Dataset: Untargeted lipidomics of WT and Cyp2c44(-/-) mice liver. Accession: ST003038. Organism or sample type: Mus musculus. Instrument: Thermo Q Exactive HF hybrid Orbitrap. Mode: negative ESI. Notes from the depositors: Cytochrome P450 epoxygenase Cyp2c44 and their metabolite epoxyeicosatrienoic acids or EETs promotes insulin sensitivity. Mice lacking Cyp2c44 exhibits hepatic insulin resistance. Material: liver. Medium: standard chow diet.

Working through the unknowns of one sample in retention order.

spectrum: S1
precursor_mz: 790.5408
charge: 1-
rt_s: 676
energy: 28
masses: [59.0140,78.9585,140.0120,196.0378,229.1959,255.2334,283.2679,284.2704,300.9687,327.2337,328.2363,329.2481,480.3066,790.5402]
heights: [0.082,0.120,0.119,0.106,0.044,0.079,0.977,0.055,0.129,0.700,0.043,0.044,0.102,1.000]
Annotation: Composition C45H77NO8P-; not identified further.

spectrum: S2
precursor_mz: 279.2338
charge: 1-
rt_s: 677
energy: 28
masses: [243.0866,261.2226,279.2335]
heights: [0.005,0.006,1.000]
ion: [null,"C18H29O- (H2O lost)","C18H31O2- (precursor)"]
Annotation: Best ion formula, uncertain: C18H31O2-. A better scan would help confirm this.

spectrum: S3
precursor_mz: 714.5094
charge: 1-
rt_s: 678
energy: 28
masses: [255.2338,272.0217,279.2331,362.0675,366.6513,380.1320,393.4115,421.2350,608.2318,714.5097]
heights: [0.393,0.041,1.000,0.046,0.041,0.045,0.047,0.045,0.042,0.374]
ion: ["C16H31O2-",null,"C18H31O2-",null,null,null,"C27H53O-","C20H38O7P-",null,"C39H73NO8P- (precursor)"]
Annotation: Likely formula C39H74NO8P ([M-H]-, ion C39H73NO8P-).

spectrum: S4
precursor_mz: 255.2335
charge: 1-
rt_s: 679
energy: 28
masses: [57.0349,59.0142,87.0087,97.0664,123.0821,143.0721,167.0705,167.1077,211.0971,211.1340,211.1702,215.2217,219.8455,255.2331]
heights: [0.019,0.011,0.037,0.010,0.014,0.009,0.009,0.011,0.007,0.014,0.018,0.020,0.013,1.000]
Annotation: Likely formula C16H32O2 ([M-H]-, ion C16H31O2-).

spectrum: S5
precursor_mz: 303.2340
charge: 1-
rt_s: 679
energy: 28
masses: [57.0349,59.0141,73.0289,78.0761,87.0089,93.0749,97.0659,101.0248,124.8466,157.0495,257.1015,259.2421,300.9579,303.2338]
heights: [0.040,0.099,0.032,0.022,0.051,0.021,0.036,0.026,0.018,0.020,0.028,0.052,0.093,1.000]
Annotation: Composition C20H31O2-; not identified further. A better scan would help confirm this.

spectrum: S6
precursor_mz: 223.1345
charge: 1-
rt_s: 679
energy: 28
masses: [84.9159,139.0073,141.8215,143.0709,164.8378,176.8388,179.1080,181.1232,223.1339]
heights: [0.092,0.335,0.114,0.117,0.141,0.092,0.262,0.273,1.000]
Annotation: Best ion formula, uncertain: C13H19O3-.

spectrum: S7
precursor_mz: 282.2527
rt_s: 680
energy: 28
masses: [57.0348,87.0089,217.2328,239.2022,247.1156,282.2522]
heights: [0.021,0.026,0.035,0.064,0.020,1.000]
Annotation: Best ion formula, uncertain: C18H33O2-. What was isolated is the M+1 isotope of that ion.

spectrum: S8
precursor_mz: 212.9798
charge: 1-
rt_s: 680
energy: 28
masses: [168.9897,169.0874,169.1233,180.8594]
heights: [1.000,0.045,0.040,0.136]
ion: ["C3F7- (CO2 lost)",null,null,null]
Annotation: Tentatively PFBA, O=C(O)C(F)(F)C(F)(F)C(F)(F)F (C4HF7O2, [M-H]-).
Candidates for C4HF7O2 [M-H]-, with the chance of each: PFBA, O=C(O)C(F)(F)C(F)(F)C(F)(F)F: 0.58 | other: 0.42

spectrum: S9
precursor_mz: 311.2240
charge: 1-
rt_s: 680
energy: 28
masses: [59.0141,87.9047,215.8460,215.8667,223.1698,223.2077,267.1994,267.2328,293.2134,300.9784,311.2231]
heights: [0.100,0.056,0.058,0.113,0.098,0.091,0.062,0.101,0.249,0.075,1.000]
ion: ["C2H3O2-",null,null,null,"C14H23O2- (C4H8O2 lost)","C15H27O- (C3H4O3 lost)",null,"C17H31O2- (CO2 lost)","C18H29O3- (H2O lost)",null,"C18H31O4- (precursor)"]
Annotation: A weak lead: FA 18:2;O2, C18H32O4, [M-H]-. The spectrum may be mixed.

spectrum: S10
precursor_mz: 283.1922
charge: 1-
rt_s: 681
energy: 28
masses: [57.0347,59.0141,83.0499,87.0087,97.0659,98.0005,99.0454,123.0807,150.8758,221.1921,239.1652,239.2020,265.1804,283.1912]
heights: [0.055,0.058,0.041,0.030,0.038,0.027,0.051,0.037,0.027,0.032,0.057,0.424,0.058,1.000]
ion: ["C3H5O-","C2H3O2-","C5H7O-","C3H3O3- (C13H24O lost)","C6H9O- (C10H18O3 lost)",null,"C5H7O2- (C11H20O2 lost)",null,null,"C15H25O- (CH2O3 lost)","C14H23O3- (C2H4O lost)","C15H27O2- (CO2 lost)","C16H25O3- (H2O lost)","C16H27O4- (precursor)"]
Annotation: Likely formula C16H28O4 ([M-H]-, ion C16H27O4-). The spectrum may be mixed.

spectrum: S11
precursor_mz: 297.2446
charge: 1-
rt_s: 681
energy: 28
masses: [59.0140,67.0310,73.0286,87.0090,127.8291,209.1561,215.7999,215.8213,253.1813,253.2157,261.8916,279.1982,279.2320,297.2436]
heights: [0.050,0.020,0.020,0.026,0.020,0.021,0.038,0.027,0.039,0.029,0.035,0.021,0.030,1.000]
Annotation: Best ion formula, uncertain: C18H33O3-. The spectrum may be mixed.

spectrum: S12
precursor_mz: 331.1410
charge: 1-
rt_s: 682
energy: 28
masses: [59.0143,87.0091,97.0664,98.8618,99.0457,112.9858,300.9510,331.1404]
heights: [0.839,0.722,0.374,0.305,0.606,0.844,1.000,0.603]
ion: ["C2H3O2-","C3H3O3-","C6H9O-",null,"C5H7O2-",null,null,"C15H23O8- (precursor)"]
Annotation: Best ion formula, uncertain: C15H23O8-. Another ion of the same compound would help confirm this. The spectrum may be mixed.

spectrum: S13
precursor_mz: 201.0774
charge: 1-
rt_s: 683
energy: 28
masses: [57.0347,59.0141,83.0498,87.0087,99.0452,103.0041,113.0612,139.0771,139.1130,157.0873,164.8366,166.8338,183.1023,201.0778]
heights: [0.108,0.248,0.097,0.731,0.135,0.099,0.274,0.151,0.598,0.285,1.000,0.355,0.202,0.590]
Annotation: Best ion formula, uncertain: C9H13O5-. This spectrum alone may not be enough to confirm it. The spectrum may be mixed.

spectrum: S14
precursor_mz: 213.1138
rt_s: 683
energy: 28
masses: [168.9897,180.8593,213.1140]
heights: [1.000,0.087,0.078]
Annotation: Best ion formula, uncertain: C11H17O4-. Another ion of the same compound would help confirm this. Some main peaks are unassigned, so the spectrum may be mixed. The spectrum may be mixed.

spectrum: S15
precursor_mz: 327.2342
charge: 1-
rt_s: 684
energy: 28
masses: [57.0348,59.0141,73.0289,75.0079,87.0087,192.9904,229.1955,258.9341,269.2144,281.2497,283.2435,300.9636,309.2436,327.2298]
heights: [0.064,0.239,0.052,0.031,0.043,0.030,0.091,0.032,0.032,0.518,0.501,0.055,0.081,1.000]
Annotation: Losses from the precursor: CO2 to 283.2435. Small ions: 87.0087 C3H3O3-, 73.0289 C3H5O2-, 59.0141 C2H3O2-, 57.0348 C3H5O-.
